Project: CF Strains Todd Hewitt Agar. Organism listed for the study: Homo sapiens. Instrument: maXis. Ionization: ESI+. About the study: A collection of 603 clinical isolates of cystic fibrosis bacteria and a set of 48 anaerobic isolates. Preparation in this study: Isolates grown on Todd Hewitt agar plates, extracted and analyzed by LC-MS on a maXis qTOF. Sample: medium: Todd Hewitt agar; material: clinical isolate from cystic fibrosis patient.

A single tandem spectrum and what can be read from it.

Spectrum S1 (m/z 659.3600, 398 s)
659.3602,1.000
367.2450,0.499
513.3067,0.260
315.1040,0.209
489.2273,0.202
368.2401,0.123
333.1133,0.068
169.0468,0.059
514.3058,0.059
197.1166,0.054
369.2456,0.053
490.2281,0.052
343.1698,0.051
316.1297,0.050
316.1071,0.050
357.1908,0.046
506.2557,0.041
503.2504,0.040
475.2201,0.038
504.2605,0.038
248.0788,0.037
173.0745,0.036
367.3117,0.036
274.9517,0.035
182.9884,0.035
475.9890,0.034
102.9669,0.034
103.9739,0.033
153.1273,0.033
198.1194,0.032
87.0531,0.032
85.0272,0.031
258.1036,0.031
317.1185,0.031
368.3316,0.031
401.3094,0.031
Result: Tentative composition C31H56NaO13+.
Fragment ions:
m/z 659.3602 C31H56NaO13+ precursor
m/z 513.3067 C27H45O9+
m/z 503.2504 C24H39O11+
m/z 357.1908 C18H29O7+
m/z 197.1166 C11H17O3+
m/z 182.9884 C5H4NaO6+
m/z 169.0468 C6H10NaO4+
m/z 153.1273 C10H17O+
m/z 85.0272 C4H5O2+
